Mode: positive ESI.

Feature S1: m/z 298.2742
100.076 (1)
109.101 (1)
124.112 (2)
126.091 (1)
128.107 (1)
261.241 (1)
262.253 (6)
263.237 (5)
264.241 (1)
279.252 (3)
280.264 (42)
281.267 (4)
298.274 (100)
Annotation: Tentatively the lipid SPB 18:2;O2 (C18H35NO2, [M+H]+). tR 5.3 min.
Fragment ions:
124.112: C8H14N+
262.253: C18H32N+ (2 H2O lost)
263.237: C18H31O+ (H2O + NH3 lost)
280.264: C18H34NO+ (H2O lost)
298.274: precursor

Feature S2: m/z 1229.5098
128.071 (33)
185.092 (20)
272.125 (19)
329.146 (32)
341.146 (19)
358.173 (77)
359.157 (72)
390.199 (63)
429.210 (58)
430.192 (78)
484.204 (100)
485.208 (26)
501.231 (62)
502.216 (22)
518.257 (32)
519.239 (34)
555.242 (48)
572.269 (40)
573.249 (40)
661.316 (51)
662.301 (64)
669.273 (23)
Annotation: By mass alone: 128.071 C6H10NO2+. tR 4.7 min.

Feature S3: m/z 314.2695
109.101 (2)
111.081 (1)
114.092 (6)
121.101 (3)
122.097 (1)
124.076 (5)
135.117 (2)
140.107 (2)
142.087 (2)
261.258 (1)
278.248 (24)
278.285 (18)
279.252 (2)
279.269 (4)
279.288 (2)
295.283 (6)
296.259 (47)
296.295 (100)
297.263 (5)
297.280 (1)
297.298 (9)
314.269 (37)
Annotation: Ion formula probably C18H36NO3+. tR 5.9 min.

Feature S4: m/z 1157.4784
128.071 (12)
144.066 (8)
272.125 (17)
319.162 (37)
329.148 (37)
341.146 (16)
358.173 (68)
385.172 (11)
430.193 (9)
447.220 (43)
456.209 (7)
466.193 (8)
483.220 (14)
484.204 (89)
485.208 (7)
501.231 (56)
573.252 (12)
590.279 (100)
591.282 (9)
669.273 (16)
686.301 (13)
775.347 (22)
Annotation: By mass alone: 144.066 C6H10NO3+, 128.071 C6H10NO2+. tR 4.7 min.

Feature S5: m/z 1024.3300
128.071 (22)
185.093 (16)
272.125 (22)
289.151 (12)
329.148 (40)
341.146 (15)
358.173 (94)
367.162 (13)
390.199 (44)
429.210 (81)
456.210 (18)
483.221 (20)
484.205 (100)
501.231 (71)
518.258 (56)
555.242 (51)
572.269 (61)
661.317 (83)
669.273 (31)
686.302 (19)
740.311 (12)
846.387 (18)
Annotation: By mass alone: 128.071 C6H10NO2+. tR 4.7 min.

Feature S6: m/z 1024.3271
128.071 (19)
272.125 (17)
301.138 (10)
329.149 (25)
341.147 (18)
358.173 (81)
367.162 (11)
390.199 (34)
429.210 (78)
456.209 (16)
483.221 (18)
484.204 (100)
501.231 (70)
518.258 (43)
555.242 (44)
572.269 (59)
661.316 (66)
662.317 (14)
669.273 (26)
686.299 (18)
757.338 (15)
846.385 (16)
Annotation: By mass alone: 128.071 C6H10NO2+. tR 4.7 min.

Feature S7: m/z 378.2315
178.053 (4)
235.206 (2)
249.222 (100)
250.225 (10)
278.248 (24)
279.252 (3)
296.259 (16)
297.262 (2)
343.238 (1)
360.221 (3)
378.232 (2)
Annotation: Ion formula probably C18H36NO5S+. tR 5.1 min.
Fragment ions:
178.053: C6H12NO3S+
249.222: C17H29O+
278.248: C18H32NO+ (H4O4S lost)
296.259: C18H34NO2+ (H2O3S lost)
378.232: precursor

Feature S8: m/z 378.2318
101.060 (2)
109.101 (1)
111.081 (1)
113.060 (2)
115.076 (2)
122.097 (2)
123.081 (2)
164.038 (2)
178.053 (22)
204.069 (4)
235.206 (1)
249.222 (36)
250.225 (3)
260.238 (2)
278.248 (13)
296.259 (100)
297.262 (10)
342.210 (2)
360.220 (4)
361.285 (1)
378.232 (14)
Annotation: Ion formula probably C18H36NO5S+. tR 4.9 min.
Fragment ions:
178.053: C6H12NO3S+
249.222: C17H29O+
278.248: C18H32NO+ (H4O4S lost)
296.259: C18H34NO2+ (H2O3S lost)
360.220: C18H34NO4S+ (H2O lost)
378.232: precursor

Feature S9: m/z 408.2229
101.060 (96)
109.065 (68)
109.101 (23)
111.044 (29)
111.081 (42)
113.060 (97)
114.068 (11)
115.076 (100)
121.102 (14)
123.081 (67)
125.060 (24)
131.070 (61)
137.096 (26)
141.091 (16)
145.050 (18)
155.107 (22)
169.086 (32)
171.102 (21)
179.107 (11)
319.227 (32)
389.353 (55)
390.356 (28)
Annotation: Ion C18H34NO9+, likely [M+NH4]+ of C18H30O9; structure open. tR 4.7 min.
Fragment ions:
101.060: C5H9O2+
109.065: C7H9O+
109.101: C8H13+
111.044: C6H7O2+
111.081: C7H11O+
113.060: C6H9O2+
115.076: C6H11O2+
121.102: C9H13+
123.081: C8H11O+
125.060: C7H9O2+
131.070: C6H11O3+
137.096: C9H13O+
141.091: C8H13O2+
145.050: C6H9O4+
155.107: C9H15O2+
169.086: C9H13O3+
171.102: C9H15O3+
179.107: C11H15O2+

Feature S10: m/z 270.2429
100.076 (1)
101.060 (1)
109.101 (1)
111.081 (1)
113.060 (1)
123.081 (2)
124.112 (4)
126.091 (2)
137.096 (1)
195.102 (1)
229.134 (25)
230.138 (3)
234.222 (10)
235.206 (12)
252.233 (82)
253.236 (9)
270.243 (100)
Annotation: Ion C16H32NO2+, likely [M+H]+ of C16H31NO2; structure open. tR 4.7 min.
Structure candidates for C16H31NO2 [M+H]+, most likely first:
CCCCCCCC1CC(O)CC2(CCCCN2)O1 (in silico) (0.12)
not listed (0.88)
Fragment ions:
124.112: C8H14N+
234.222: C16H28N+ (2 H2O lost)
235.206: C16H27O+ (H2O + NH3 lost)
252.233: C16H30NO+ (H2O lost)
270.243: precursor

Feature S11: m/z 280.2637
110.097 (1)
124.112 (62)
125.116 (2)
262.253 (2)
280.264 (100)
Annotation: Ion C18H34NO+, likely [M+H]+ of C18H33NO; structure open. tR 5.5 min.
Structure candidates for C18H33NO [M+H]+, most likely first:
1-(8-methyl-8-azabicyclo[3.2.1]octan-3-yl)decan-1-one, CCCCCCCCCC(=O)C1CC2CCC(C1)N2C (0.16)
CC(C)(C)C1CCC(O)C(CN2CC3CCCC3C2)C1 (0.04)
not listed (0.80)
Fragment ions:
124.112: C8H14N+
280.264: precursor

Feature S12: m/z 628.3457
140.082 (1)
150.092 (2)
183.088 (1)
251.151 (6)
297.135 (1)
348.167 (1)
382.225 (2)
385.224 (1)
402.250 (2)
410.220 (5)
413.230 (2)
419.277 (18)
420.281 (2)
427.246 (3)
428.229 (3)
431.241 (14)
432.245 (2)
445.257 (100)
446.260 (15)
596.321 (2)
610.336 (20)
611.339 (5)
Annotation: Ion formula probably C31H46N7O7+. tR 4.6 min.
Fragment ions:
251.151: C12H19N4O2+
610.336: C31H44N7O6+ (H2O lost)

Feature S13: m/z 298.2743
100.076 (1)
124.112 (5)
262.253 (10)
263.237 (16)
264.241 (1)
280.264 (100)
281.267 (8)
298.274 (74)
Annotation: Tentatively the lipid SPB 18:2;O2 (C18H35NO2, [M+H]+). tR 6.0 min.
Fragment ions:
124.112: C8H14N+
262.253: C18H32N+ (2 H2O lost)
263.237: C18H31O+ (H2O + NH3 lost)
280.264: C18H34NO+ (H2O lost)
298.274: precursor

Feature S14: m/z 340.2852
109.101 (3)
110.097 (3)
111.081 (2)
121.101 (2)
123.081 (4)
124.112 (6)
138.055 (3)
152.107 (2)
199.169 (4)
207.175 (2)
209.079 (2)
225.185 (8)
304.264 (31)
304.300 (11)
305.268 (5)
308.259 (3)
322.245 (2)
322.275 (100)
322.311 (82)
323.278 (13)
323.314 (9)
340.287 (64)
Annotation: Ion C20H38NO3+, likely [M+H]+ of C20H37NO3; structure open. tR 5.3 min.
Fragment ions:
124.112: C8H14N+
225.185: C14H25O2+
304.264: C20H34NO+ (2 H2O lost)
322.275: C20H36NO2+ (H2O lost)
340.287: precursor

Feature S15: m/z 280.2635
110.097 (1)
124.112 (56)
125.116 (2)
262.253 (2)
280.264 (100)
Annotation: Ion C18H34NO+, likely [M+H]+ of C18H33NO; structure open. tR 5.4 min.
Structure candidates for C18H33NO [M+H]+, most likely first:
1-(8-methyl-8-azabicyclo[3.2.1]octan-3-yl)decan-1-one, CCCCCCCCCC(=O)C1CC2CCC(C1)N2C (0.16)
CC(C)(C)C1CCC(O)C(CN2CC3CCCC3C2)C1 (0.04)
not listed (0.80)
Fragment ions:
124.112: C8H14N+
280.264: precursor

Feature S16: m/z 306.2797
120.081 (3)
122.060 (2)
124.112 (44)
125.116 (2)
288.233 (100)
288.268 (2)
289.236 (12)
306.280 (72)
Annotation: The ion is C20H36NO+. Another ion of the same compound would help confirm this. tR 5.8 min.

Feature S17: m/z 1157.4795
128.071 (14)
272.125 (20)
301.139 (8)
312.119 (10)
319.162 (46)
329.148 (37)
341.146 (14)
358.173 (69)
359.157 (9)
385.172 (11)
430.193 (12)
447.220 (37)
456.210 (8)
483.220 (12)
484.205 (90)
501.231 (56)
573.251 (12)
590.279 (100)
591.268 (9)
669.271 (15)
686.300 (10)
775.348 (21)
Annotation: By mass alone: 128.071 C6H10NO2+. tR 4.8 min.

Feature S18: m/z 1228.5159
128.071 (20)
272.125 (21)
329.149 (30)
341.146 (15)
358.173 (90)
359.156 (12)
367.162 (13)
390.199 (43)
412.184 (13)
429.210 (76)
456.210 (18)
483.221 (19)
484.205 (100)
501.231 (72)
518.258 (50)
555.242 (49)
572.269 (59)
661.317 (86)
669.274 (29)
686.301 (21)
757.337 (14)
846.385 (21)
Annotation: By mass alone: 128.071 C6H10NO2+. tR 4.8 min.

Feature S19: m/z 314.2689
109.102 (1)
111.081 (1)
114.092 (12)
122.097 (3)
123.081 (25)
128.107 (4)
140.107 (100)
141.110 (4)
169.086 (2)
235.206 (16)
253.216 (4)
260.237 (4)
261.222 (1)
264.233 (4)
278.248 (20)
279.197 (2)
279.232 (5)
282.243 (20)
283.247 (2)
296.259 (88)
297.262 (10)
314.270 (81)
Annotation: Tentatively Prosopinine, CCC(=O)CCCCCCCCCC1CCC(O)C(CO)N1 or a related isomer (C18H35NO3, [M+H]+). tR 5.3 min.
Structure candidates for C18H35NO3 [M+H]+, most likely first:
Prosopinine, CCC(=O)CCCCCCCCCC1CCC(O)C(CO)N1 (0.10)
not listed (0.90)
Fragment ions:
114.092: C6H12NO+
123.081: C8H11O+
140.107: C8H14NO+
235.206: C16H27O+ (C2H9NO2 lost)
264.233: C17H30NO+ (CH6O2 lost)
278.248: C18H32NO+ (2 H2O lost)
279.232: C18H31O2+ (H2O + NH3 lost)
282.243: C17H32NO2+ (CH4O lost)
296.259: C18H34NO2+ (H2O lost)
314.270: precursor

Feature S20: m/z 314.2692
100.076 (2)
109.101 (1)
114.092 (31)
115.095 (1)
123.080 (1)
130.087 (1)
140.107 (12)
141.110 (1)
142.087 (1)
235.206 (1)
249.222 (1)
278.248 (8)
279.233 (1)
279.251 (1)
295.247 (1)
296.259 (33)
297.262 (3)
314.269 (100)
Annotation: Tentatively Prosopinine, CCC(=O)CCCCCCCCCC1CCC(O)C(CO)N1 or a related isomer (C18H35NO3, [M+H]+). tR 5.2 min.
Structure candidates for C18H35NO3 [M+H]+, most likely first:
Prosopinine, CCC(=O)CCCCCCCCCC1CCC(O)C(CO)N1 (0.10)
not listed (0.90)
Fragment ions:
100.076: C5H10NO+
114.092: C6H12NO+
140.107: C8H14NO+
278.248: C18H32NO+ (2 H2O lost)
279.233: C18H31O2+ (H2O + NH3 lost)
296.259: C18H34NO2+ (H2O lost)
314.269: precursor

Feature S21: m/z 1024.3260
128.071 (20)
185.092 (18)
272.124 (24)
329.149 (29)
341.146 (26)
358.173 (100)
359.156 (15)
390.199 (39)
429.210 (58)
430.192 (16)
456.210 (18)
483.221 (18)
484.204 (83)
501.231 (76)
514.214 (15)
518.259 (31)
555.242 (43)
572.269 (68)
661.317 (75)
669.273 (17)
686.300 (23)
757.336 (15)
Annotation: By mass alone: 128.071 C6H10NO2+. tR 4.6 min.

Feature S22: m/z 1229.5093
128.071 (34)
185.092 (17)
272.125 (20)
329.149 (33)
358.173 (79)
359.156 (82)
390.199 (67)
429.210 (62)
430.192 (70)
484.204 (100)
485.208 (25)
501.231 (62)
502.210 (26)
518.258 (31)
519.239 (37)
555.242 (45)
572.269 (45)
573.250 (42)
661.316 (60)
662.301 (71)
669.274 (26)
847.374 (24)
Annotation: By mass alone: 128.071 C6H10NO2+. tR 4.8 min.

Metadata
Species: Streptomyces sp.
Instrument: Q Exactive
Study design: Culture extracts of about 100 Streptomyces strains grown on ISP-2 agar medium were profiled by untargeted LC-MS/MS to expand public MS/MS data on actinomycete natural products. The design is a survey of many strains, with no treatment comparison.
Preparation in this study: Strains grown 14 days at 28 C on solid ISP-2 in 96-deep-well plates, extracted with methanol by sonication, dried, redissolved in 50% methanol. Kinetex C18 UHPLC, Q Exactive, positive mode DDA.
Sample: extract: methanol; time: 14 days; material: culture extract; medium: ISP-2 agar; method: C18 reversed phase, positive mode DDA, Q Exactive
Project: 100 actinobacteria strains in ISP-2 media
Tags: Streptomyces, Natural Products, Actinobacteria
